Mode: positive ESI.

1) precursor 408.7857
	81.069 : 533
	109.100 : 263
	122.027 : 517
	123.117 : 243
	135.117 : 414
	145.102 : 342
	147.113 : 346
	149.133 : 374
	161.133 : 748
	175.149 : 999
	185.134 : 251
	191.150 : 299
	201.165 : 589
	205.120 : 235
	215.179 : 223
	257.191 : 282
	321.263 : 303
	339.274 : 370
Low-mass fragments fit 161.133 C12H17+, 149.133 C11H17+, 147.113 C6H15N2O2+, 145.102 C11H13+, 135.117 C10H15+, 123.117 C9H15+. tR 6.6 min.

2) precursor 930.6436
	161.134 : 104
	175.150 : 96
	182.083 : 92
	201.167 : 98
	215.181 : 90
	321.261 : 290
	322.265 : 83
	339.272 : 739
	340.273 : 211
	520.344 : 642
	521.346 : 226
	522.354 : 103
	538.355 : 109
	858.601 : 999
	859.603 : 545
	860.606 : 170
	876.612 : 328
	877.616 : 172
Tentative composition C50H93NO12P+. tR 6.6 min.
Peak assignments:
  161.134 C12H17+
  215.181 C16H23+
  321.261 C24H33+
  520.344 C26H51NO7P+
  538.355 C26H53NO8P+
  877.616 C47H90O12P+ (C3H3N lost)

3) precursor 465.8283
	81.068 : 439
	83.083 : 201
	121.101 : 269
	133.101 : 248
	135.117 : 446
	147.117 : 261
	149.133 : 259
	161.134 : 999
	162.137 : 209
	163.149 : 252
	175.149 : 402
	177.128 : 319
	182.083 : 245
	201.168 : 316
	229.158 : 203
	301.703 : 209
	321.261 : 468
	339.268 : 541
Low-mass fragments fit 163.149 C12H19+, 161.134 C12H17+, 149.133 C11H17+, 147.117 C11H15+, 135.117 C10H15+, 133.101 C10H13+, 121.101 C9H13+. tR 6.6 min.

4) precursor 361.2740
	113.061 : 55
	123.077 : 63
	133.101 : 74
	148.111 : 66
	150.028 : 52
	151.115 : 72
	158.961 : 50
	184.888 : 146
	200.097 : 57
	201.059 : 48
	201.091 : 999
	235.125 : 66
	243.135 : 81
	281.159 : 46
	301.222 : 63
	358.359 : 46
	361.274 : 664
Low-mass fragments fit 133.101 C10H13+, 113.061 C6H9O2+. tR 6.8 min.

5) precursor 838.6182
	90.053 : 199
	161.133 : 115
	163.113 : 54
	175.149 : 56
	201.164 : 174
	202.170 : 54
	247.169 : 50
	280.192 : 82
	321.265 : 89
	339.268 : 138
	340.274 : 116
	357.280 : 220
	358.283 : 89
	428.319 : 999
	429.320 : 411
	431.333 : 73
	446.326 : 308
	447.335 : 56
Low-mass fragments fit 163.113 C11H15O+, 161.133 C12H17+. tR 6.8 min.

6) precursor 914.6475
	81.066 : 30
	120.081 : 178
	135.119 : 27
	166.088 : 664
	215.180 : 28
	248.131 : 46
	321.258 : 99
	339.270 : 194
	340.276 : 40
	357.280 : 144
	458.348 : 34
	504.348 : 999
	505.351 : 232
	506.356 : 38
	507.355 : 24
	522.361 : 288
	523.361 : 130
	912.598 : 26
Low-mass fragments fit 120.081 C8H10N+. Possible markers: 120.081 (phenylalanine immonium). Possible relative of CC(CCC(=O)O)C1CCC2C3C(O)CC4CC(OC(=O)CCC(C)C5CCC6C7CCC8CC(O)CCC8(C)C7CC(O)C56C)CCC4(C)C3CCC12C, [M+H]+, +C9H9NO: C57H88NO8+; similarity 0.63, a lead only. tR 7.0 min.

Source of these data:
MS platform: maXis
Study design: Synthetic mixtures of conjugated bile acids were made by coupling bile acids with amino acids and analysed by LC-MS/MS to build reference spectra. These standards support reverse metabolomics searches of public data. There are no biological groups to compare.
Method: maXis Q-ToF LC-MS/MS
Run type: standard
Material: synthetic conjugated bile acid mixture (bile acids CA, CDCA, DCA, HDCA, UDCA, muricholic acids with amino acids)
Study: Synthetic Conjugated Bile Acid Mixtures qtof
